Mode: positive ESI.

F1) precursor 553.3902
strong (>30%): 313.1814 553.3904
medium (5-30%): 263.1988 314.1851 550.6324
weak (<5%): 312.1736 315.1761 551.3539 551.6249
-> C30H58NaO5S+; most likely C30H58O5S as [M+Na]+. No structure assigned. Estimated probability 0.70. Observed at 7.6 min.
Fragment ions: 263.1988: C15H28NaO2+; 313.1814: C15H30NaO3S+; 553.3904: C30H58NaO5S+ (precursor)
Possible structures for C30H58O5S [M+Na]+ (probability): Didodecyl 3,3'-sulphinylbispropionate, CCCCCCCCCCCCOC(=O)CC[S+]([O-])CCC(=O)OCCCCCCCCCCCC: 0.37; something else: 0.63

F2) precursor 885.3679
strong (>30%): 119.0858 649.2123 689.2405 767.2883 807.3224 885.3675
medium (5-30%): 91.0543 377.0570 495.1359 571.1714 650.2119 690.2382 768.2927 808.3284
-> [M+H]+ of C53H58O8P2; best candidate, uncertain: CC(C)(c1ccccc1)c1ccc(OP2(=O)OCC3(CO2)COP(=O)(Oc2ccc(C(C)(C)c4ccccc4)cc2C(C)(C)c2ccccc2)OC3)c(C(C)(C)c2ccccc2)c1. Estimated probability 0.55. Observed at 6.7 min.
Fragment ions: 91.0543: C7H7+; 119.0858: C9H11+; 571.1714: C36H28O5P+; 649.2123: C35H39O8P2+; 767.2883: C51H45O3P2+; 807.3224: C47H53O8P2+; 885.3675: C53H59O8P2+ (precursor)
Possible structures for C53H58O8P2 [M+H]+ (probability): CC(C)(c1ccccc1)c1ccc(OP2(=O)OCC3(CO2)COP(=O)(Oc2ccc(C(C)(C)c4ccccc4)cc2C(C)(C)c2ccccc2)OC3)c(C(C)(C)c2ccccc2)c1: 0.55; something else: 0.45

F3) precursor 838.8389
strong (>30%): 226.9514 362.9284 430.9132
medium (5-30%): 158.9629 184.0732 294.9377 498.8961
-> Probably not a sample metabolite as such: salt cluster ion, C12H8O20F6Na11+. Estimated probability 0.89. Observed at 9.3 min.

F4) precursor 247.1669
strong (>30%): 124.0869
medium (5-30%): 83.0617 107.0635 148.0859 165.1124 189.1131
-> Best ion formula, uncertain: C12H19N6+. The call may need more than this one scan. Estimated probability 0.82. Observed at 6.8 min.
Fragment ions: 124.0869: C6H10N3+

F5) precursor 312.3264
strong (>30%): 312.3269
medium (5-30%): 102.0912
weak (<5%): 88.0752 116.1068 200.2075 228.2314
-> C20H42NO+; most likely C20H41NO as [M+H]+. No structure assigned. Estimated probability 0.89. Observed at 6.8 min.
Fragment ions: 88.0752: C4H10NO+; 102.0912: C5H12NO+; 116.1068: C6H14NO+; 312.3269: C20H42NO+ (precursor)
Possible structures for C20H41NO [M+H]+ (probability): N-pentadecylpentanamide, CCCCCCCCCCCCCCCNC(=O)CCCC: 0.11; N-octyldodecanamide, CCCCCCCCCCCC(=O)NCCCCCCCC: 0.07; something else: 0.82

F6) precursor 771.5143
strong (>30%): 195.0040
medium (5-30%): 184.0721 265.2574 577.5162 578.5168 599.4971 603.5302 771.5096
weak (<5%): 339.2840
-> C40H77NaO10P+; most likely C40H77O10P as [M+Na]+. No structure assigned. Likely class: Glycerophospholipids. Estimated probability 0.88. Observed at 6.4 min.
Fragment ions: 195.0040: C3H9NaO6P+; 577.5162: C35H70NaO4+; 771.5096: C40H77NaO10P+ (precursor)

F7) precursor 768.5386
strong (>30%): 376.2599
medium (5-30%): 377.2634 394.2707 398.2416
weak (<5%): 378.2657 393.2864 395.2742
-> [2M+NH4]+ of C21H33N3O3; best candidate, uncertain: CC(C)(C)C(=O)Nc1cc(NC(=O)C(C)(C)C)cc(NC(=O)C(C)(C)C)c1. Likely class: Benzene and substituted derivatives. This ion alone may not settle the call. Estimated probability 0.64. Observed at 4.5 min.
Fragment ions: 376.2599: C21H34N3O3+; 394.2707: C21H36N3O4+; 398.2416: C18H32N5O5+

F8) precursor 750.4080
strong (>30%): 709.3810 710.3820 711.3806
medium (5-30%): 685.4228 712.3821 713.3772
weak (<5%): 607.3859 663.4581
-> No formula scored well. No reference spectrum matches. Observed at 8.8 min.

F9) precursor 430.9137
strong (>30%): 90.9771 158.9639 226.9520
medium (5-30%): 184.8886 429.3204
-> Probably not a sample metabolite as such: salt cluster ion, C6H6O12Na7+. Estimated probability 0.84. Observed at 9.2 min.

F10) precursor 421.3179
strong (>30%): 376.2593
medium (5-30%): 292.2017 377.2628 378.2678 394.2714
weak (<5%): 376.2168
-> Best ion formula, uncertain: C23H41N4O3+. Estimated probability 0.51. Observed at 4.6 min.
Fragment ions: 292.2017: C16H26N3O2+; 376.2593: C21H34N3O3+

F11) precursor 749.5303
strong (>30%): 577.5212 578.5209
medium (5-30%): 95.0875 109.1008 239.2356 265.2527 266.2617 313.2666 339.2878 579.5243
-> Best ion formula, uncertain: C40H78O10P+. Observed at 6.7 min.
Fragment ions: 109.1008: C8H13+; 265.2527: C18H33O+; 577.5212: C37H69O4+

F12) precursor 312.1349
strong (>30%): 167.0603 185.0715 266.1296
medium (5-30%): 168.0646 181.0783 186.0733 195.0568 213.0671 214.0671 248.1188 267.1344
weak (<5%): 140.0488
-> [M+H]+ of C17H17N3O3; best candidate, uncertain: CC(C)C(NC(=O)c1cc2c(cn1)[nH]c1ccccc12)C(=O)O. Estimated probability 0.58. Observed at 4.5 min.
Fragment ions: 167.0603: C11H7N2+; 185.0715: C11H9N2O+; 195.0568: C12H7N2O+; 213.0671: C12H9N2O2+; 248.1188: C16H14N3+; 266.1296: C16H16N3O+
Possible structures for C17H17N3O3 [M+H]+ (probability): CC(C)C(NC(=O)c1cc2c(cn1)[nH]c1ccccc12)C(=O)O: 0.58; CC(C)C(NC(=O)c1nccc2c1[nH]c1ccccc12)C(=O)O (in silico): 0.05; something else: 0.37

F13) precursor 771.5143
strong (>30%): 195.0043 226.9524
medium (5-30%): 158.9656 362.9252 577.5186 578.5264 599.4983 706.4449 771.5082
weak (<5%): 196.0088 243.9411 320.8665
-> Best ion formula, uncertain: C40H77NaO10P+. Likely class: Glycerophospholipids. Estimated probability 0.51. Observed at 9.2 min.
Fragment ions: 195.0043: C3H9NaO6P+; 771.5082: C40H77NaO10P+ (precursor)

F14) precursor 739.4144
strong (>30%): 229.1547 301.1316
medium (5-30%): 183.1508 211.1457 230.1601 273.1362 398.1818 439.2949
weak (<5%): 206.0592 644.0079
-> C37H55N8O8+; most likely C37H54N8O8 as [M+H]+. No structure assigned. Estimated probability 0.80. Observed at 4.3 min.
Fragment ions: 183.1508: C10H19N2O+; 211.1457: C11H19N2O2+; 229.1547: C11H21N2O3+; 273.1362: C14H17N4O2+; 301.1316: C15H17N4O3+

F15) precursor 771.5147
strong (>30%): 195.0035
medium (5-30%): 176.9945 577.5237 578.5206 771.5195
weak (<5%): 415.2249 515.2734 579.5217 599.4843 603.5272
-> C40H77NaO10P+; most likely C40H77O10P as [M+Na]+. No structure assigned. Likely class: Glycerophospholipids. Estimated probability 0.88. Observed at 7.1 min.
Fragment ions: 195.0035: C3H9NaO6P+; 577.5237: C37H69O4+; 771.5195: C40H77NaO10P+ (precursor)

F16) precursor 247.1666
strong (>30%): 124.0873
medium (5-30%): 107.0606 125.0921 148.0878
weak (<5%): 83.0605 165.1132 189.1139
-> Best ion formula, uncertain: C12H19N6+. Estimated probability 0.74. Observed at 9.2 min.
Fragment ions: 107.0606: C6H7N2+; 124.0873: C6H10N3+; 148.0878: C8H10N3+

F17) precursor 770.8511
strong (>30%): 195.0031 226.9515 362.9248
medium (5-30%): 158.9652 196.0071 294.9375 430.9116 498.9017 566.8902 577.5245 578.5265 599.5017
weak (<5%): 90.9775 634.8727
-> Probably not a sample metabolite as such: salt cluster ion, C11H7O18F6Na10+. This scan alone may not settle the call. Estimated probability 0.88. Observed at 9.3 min.

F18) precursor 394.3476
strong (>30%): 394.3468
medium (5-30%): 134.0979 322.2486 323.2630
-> Composition C28H44N+; not identified further. This scan alone may not settle the call. Observed at 7.4 min.

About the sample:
Species: Escherichia coli
Instrument: impact HD
Preparation in this study: Dried culture extracted with methanol-water (4:1); UltiMate 3000 UPLC, Kinetex C18 1.7 um 50x2.1 mm column, Bruker maXis Impact Q-TOF, ESI positive mode.
Sample: extract: methanol-water (4:1)
Dataset: Akkermansia muciniphila BGC cloned vector
